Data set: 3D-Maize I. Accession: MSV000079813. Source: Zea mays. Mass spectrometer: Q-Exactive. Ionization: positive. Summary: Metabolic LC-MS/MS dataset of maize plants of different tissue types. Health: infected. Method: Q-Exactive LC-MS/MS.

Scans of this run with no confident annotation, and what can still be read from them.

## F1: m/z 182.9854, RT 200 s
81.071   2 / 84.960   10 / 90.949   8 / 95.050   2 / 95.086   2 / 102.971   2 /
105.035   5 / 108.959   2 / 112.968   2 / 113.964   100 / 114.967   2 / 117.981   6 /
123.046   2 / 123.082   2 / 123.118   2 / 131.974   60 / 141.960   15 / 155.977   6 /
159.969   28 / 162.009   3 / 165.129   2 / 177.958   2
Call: Likely inorganic or metal-containing ion.

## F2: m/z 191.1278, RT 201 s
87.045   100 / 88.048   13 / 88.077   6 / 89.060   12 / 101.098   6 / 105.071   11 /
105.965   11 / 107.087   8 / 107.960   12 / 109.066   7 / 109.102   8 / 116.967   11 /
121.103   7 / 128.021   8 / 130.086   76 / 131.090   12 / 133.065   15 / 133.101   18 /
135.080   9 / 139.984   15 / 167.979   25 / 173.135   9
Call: Ion C9H19O4+, likely [M+H]+ of C9H18O4; structure open. Much of the strong signal is not assigned to this ion.

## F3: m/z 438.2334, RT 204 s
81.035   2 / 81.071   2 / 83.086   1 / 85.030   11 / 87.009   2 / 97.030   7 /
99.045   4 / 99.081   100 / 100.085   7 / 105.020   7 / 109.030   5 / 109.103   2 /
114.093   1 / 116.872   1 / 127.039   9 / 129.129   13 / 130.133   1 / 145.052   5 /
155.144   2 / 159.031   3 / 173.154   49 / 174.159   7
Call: Ion formula probably C19H36NO10+. This ion alone may not settle the call.
Peak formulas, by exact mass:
  173.154 C10H21O2+
  127.039 C6H7O3+
  99.081 C6H11O+
  99.045 C5H7O2+
  97.030 C5H5O2+

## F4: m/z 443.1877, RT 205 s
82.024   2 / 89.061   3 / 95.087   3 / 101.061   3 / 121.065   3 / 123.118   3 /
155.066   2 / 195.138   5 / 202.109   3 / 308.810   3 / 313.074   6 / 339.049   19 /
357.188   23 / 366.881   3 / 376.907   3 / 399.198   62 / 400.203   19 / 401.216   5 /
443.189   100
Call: Ion formula probably C19H32NaO10+. This ion alone may not settle the call.

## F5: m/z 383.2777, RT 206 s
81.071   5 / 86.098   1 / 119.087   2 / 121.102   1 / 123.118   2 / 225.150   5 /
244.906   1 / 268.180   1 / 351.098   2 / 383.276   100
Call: Low-mass fragments fit 123.118 C9H15+, 121.102 C9H13+.

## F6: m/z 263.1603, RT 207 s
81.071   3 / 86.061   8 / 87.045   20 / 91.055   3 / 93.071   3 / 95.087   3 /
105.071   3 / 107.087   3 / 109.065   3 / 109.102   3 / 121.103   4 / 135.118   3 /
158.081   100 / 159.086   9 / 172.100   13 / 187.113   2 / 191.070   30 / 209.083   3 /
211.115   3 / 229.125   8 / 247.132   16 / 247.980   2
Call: Ion formula probably C11H23N2O5+. This scan alone may not settle the call.
Peak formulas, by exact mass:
  172.100 C11H12N2+•
  158.081 C7H12NO3+ loss of C4H11NO2
  87.045 C4H7O2+ loss of C7H16N2O3

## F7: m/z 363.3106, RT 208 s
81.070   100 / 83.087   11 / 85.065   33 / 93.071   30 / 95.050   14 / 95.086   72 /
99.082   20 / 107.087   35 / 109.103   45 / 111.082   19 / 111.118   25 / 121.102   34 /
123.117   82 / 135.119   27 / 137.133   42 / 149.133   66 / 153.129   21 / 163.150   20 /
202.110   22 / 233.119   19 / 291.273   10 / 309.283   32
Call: Ion C20H43O5+, likely [M+H]+ of C20H42O5; structure open.
Peak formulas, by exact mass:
  149.133 C11H17+
  137.133 C10H17+
  123.117 C9H15+
  121.102 C9H13+
  111.118 C8H15+
  95.086 C7H11+
  95.050 C6H7O+
  85.065 C5H9O+
  83.087 C6H11+
  81.070 C6H9+

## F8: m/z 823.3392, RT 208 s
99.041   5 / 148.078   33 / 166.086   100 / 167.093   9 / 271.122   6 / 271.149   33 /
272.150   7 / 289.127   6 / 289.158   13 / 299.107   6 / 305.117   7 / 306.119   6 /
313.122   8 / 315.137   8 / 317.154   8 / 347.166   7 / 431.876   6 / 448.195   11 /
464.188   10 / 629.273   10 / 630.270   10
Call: Ion formula probably C41H51N4O14+.
Peak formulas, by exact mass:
  317.154 C22H21O2+
  315.137 C17H19N2O4+
  313.122 C22H17O2+
  306.119 C12H20NO8+
  299.107 C21H15O2+
  289.158 C19H19N3+•
  271.149 C21H19+
  166.086 C9H12NO2+
